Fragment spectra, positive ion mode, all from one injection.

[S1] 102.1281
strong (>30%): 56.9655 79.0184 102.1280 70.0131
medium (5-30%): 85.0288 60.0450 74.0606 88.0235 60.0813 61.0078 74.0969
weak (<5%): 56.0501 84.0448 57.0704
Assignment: By mass alone: 74.0969 C4H12N+. Formula: undetermined. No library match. It comes off at 544 s.

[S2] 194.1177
strong (>30%): 194.1173 [C11H16NO2+ (precursor)] 135.0440 [C8H7O2+ (loss of C3H9N)]
medium (5-30%): 58.0658 [C3H8N+ (loss of C8H8O2)] 107.0493 [C7H7O+ (loss of C4H9NO)]
Assignment: Tentatively (4-carboxyphenyl)methyl-trimethylazanium, C[N+](C)(C)Cc1ccc(C(=O)O)cc1 (C11H16NO2, [M]+). (p = 0.58). It comes off at 546 s.
Chance of each structure for C11H16NO2 [M]+: (4-carboxyphenyl)methyl-trimethylazanium, C[N+](C)(C)Cc1ccc(C(=O)O)cc1: 58%; (3-carboxyphenyl)methyl-trimethylazanium, C[N+](C)(C)Cc1cccc(C(=O)O)c1: 6%; other: 36%

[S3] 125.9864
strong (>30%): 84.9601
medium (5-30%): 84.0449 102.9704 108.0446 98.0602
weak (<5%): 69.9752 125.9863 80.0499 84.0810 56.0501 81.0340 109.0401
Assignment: Reads as calcium adduct ion (CaC3H4NO2+). (p = 0.65). It comes off at 546 s.

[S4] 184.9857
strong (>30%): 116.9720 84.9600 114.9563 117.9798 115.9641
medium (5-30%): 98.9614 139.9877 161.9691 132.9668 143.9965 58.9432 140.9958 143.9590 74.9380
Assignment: Likely inorganic or metal-containing ion. (p = 0.80). It comes off at 547 s.

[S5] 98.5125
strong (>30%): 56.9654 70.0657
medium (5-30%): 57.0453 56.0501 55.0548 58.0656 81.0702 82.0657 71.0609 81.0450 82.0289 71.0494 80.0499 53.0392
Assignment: Formula: undetermined. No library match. It comes off at 549 s.

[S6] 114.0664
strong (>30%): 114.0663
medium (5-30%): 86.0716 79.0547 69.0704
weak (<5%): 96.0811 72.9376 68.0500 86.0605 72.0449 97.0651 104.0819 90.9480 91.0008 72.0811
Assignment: Likely formula C4H7N3O ([M+H]+, ion C4H8N3O+). It comes off at 550 s.

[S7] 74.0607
strong (>30%): 74.0605 [C3H8NO+ (precursor)] 56.0502 [C3H6N+ (loss of H2O)]
medium (5-30%): 57.0342 [C3H5O+ (loss of NH3)] 57.0454
weak (<5%): 57.0705
Assignment: Ion formula probably C3H8NO+. (p = 0.89). It comes off at 551 s.
Chance of each structure for C3H7NO [M+H]+: 2-aminoprop-2-en-1-ol, C=C(N)CO: 15%; N-Methylacetamide, CNC(C)=O: 11%; Propanamide, CCC(N)=O: 9%; 3-aminoprop-2-en-1-ol, NC=CCO: 8%; Aminoacetone, CC(=O)CN: 7%; other: 50%

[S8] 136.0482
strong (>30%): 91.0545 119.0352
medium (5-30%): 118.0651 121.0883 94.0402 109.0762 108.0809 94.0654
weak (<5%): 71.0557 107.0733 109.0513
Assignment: Ion formula C4H7N3NaO+; adduct and structure open. This ion alone may not settle the call. It comes off at 551 s.

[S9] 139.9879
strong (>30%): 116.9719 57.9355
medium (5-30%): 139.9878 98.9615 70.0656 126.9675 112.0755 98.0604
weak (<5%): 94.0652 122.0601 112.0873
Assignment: Formula: undetermined. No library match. It comes off at 551 s.

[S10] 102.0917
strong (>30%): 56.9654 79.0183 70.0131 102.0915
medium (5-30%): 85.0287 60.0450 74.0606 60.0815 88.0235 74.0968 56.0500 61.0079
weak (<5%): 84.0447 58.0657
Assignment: Mass differences fit C2H4 to 74.0606, C3H6 to 60.0450. By mass alone: 74.0968 C4H12N+. Formula: undetermined. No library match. It comes off at 553 s.

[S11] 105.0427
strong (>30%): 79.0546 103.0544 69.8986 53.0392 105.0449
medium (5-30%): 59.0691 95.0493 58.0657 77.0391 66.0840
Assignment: Formula: undetermined. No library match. It comes off at 553 s.

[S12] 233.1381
strong (>30%): 87.0444 [C4H7O2+ (loss of C7H14O3)]
medium (5-30%): 69.0340 [C4H5O+ (loss of C7H16O4)] 62.9824 164.9195 215.0882 91.0544 [C7H7+ (loss of C4H14O5)] 79.0543 [C6H7+ (loss of C5H14O5)] 105.0546 [C4H9O3+ (loss of C7H12O2)]
weak (<5%): 81.0703 [C6H9+ (loss of C5H12O5)] 56.0821 191.1542 93.0702 [C7H9+ (loss of C4H12O5)] 169.1007 57.0705
Assignment: Likely formula C11H20O5 ([M+H]+, ion C11H21O5+). (p = 0.80). It comes off at 553 s.
Chance of each structure for C11H20O5 [M+H]+: CC(O)CC(=O)OC(C)CC(=O)OC(C)C (in silico): 10%; other: 90%

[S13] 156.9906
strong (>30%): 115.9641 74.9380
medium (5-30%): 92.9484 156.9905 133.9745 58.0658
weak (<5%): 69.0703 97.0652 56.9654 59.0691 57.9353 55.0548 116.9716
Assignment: Likely inorganic or metal-containing ion. (p = 0.80). It comes off at 556 s.

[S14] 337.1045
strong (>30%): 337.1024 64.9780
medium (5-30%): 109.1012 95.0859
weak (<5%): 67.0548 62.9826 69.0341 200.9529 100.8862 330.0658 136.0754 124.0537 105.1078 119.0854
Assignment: By mass alone: 136.0754 C8H10NO+, 119.0854 C9H11+, 109.1012 C8H13+, 95.0859 C7H11+. Formula: undetermined. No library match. It comes off at 556 s.

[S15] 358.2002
strong (>30%): 191.1065 [C12H15O2+ (*C(C)(C)c1ccc(OCC2CO2)cc1)] 135.0803 [C9H11O+]
medium (5-30%): 161.0959 [C11H13O+ (loss of C10H15NO3)] 103.0394 [C4H7O3+] 107.0490 [C7H7O+]
weak (<5%): 196.0606 [C9H10NO4+ (loss of C12H18)] 113.1425 335.7738
Assignment: Likely Bisphenol A diglycidyl ether, CC(C)(c1ccc(OCC2CO2)cc1)c1ccc(OCC2CO2)cc1 (C21H24O4, [M+NH4]+). (p = 0.87). It comes off at 557 s.
Chance of each structure for C21H24O4 [M+NH4]+: Bisphenol A diglycidyl ether, CC(C)(c1ccc(OCC2CO2)cc1)c1ccc(OCC2CO2)cc1: 87%; other: 13%

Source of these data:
MS platform: Q Exactive Plus
Sample: run type: blank
Data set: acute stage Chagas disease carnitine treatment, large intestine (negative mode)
